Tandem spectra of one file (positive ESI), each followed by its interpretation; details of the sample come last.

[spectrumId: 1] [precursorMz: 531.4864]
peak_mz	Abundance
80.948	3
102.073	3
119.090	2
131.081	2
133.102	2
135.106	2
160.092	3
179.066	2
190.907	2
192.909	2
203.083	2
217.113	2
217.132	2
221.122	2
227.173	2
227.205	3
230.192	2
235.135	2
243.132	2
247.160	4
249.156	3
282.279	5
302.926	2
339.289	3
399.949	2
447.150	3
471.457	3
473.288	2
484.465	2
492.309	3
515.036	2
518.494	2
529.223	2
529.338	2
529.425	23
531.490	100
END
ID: Fragments with one fitting formula: 133.102 C10H13+, 131.081 C5H11N2O2+. Formula: undetermined. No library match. RT 9.7 min.

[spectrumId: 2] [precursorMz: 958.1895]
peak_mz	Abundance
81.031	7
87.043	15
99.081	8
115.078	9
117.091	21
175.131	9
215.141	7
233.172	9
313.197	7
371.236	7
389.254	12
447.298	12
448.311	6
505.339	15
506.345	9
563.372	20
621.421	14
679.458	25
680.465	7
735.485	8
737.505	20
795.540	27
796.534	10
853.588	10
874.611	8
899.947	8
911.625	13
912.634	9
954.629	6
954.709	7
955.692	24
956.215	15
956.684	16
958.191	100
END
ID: Fragments with one fitting formula: 117.091 C6H13O2+, 99.081 C6H11O+, 87.043 C4H7O2+. Formula: undetermined. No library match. RT 9.7 min.

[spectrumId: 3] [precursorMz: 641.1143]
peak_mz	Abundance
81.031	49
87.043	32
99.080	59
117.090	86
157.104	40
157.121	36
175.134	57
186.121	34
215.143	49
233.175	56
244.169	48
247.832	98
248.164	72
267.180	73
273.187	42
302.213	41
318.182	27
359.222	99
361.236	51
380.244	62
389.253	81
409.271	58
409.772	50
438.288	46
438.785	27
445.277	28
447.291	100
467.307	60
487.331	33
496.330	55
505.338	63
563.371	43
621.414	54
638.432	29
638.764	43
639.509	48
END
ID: Best ion formula, uncertain: C30H25O16+. This scan alone may not settle the call. Some main peaks are unassigned, so the spectrum may be mixed. RT 9.8 min.

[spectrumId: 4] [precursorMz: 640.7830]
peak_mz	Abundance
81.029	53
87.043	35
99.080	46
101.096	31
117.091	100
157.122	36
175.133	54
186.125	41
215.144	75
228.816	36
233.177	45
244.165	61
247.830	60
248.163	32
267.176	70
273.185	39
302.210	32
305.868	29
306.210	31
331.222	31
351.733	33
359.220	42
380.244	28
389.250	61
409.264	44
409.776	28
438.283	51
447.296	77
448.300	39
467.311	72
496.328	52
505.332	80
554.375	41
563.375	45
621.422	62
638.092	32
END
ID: Fragments with one fitting formula: 157.122 C9H17O2+, 117.091 C6H13O2+. Formula: undetermined. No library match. RT 9.8 min.

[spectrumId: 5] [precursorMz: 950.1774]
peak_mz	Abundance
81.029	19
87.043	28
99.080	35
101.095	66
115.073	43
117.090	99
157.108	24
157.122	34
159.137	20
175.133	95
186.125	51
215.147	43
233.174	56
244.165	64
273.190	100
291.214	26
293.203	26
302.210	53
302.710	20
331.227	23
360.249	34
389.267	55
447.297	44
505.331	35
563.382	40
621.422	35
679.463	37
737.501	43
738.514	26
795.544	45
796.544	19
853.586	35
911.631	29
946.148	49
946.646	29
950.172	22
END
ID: Fragments with one fitting formula: 157.122 C9H17O2+, 157.108 C6H13N4O+. Formula: undetermined. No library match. RT 9.8 min.

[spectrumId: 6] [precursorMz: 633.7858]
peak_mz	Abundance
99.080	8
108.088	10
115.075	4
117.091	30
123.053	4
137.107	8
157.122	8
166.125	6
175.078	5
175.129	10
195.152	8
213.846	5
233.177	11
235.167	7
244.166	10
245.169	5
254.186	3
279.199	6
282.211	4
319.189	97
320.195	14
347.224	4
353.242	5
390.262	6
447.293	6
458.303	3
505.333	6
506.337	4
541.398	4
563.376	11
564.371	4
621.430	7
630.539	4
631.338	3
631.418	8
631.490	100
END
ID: Fragments with one fitting formula: 157.122 C9H17O2+, 137.107 C8H13N2+, 117.091 C6H13O2+. Formula: undetermined. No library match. RT 9.8 min.

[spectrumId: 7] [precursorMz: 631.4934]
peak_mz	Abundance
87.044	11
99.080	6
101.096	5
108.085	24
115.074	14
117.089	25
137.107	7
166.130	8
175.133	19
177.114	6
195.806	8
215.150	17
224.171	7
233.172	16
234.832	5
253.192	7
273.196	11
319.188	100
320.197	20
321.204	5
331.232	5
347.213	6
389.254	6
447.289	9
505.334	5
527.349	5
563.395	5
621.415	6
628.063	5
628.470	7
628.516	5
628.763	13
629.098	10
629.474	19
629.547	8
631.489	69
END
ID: Fragments with one fitting formula: 137.107 C8H13N2+, 101.096 C6H13O+, 87.044 C4H7O2+. Formula: undetermined. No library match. RT 9.8 min.

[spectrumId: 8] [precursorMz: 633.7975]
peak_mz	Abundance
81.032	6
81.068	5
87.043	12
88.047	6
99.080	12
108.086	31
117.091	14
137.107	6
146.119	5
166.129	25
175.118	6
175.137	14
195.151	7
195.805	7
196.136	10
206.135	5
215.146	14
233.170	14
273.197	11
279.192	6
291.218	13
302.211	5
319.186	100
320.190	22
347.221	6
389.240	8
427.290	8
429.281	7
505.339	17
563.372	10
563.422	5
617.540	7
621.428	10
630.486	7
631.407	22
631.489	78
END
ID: Fragments with one fitting formula: 137.107 C8H13N2+, 87.043 C4H7O2+. Formula: undetermined. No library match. RT 9.8 min.

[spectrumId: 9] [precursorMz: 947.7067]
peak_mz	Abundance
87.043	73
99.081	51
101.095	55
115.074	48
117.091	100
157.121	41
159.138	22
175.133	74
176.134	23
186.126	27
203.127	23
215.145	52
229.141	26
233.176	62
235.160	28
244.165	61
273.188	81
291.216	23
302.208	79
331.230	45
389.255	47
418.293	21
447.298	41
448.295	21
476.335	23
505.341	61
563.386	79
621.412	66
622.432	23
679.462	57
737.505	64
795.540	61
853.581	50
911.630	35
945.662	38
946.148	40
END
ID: Fragments with one fitting formula: 159.138 C9H19O2+, 117.091 C6H13O2+, 99.081 C6H11O+, 87.043 C4H7O2+. Formula: undetermined. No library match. RT 9.8 min.

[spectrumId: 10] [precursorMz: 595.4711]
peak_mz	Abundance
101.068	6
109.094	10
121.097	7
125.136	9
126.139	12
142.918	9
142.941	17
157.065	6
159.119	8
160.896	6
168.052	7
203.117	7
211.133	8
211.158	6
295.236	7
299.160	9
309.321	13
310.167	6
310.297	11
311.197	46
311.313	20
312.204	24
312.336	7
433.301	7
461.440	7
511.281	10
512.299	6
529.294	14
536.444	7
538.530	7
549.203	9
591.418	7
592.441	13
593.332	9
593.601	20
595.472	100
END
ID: Best ion formula, uncertain: C39H63O4+. This scan alone may not settle the call. Some main peaks are unassigned, so the spectrum may be mixed. RT 9.8 min.

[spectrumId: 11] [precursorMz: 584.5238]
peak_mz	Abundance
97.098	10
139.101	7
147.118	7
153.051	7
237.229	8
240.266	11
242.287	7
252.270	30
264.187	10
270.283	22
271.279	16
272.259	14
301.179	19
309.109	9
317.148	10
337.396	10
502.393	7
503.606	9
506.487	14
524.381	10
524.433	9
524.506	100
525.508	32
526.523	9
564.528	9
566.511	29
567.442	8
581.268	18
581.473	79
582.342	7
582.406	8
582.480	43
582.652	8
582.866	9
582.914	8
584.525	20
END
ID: Best ion formula, uncertain: C35H70NO5+. RT 9.9 min.

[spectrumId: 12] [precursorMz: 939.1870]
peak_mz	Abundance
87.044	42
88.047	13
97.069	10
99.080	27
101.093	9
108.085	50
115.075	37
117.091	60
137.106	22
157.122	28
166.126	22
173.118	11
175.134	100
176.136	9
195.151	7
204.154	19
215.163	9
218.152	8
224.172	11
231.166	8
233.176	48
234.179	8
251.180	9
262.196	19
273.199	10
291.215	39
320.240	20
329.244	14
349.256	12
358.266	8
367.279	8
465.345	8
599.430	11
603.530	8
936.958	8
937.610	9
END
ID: Fragments with one fitting formula: 157.122 C9H17O2+, 117.091 C6H13O2+, 87.044 C4H7O2+. Formula: undetermined. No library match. RT 9.9 min.

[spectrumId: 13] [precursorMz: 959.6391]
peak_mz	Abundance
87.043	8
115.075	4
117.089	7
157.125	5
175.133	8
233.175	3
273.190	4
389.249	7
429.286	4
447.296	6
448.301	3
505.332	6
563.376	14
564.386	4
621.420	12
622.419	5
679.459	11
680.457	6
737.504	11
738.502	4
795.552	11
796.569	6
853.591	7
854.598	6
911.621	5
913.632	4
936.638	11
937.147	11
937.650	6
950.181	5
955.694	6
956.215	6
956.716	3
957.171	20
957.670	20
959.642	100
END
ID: Neutral losses: CH2O2 to 913.632. Fragments with one fitting formula: 115.075 C6H11O2+, 87.043 C4H7O2+. Formula: undetermined. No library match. RT 9.9 min.

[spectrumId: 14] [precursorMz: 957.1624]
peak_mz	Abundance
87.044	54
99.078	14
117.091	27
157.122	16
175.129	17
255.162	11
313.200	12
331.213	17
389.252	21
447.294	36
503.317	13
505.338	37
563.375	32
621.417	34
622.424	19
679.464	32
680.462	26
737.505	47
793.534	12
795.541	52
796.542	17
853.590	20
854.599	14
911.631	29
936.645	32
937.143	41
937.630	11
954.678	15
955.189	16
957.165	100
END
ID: Fragments with one fitting formula: 157.122 C9H17O2+, 117.091 C6H13O2+, 87.044 C4H7O2+. Formula: undetermined. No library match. RT 9.9 min.

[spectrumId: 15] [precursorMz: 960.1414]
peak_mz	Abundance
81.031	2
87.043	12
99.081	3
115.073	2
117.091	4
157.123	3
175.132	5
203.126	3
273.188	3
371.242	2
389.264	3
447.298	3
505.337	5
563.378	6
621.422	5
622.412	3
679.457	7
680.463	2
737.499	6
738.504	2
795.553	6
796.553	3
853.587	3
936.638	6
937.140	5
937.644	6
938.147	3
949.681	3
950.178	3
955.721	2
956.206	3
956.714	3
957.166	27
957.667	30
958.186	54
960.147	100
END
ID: Fragments with one fitting formula: 117.091 C6H13O2+, 87.043 C4H7O2+. Formula: undetermined. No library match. RT 9.9 min.

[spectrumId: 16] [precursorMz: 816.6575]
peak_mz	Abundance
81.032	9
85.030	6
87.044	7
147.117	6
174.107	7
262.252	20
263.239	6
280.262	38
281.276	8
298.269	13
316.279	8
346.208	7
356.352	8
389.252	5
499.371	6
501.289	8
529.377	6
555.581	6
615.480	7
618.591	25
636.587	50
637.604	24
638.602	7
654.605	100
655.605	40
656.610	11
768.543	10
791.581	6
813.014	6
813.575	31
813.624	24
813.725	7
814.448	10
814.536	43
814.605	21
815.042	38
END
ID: Best ion formula, uncertain: C46H90NO10+. This scan alone may not settle the call. RT 9.9 min.

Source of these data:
Species: Homo sapiens
Instrument: maXis
Material: feces
Data set: Danone fermentation study
Tags: fecal, fermentation, fermented foods
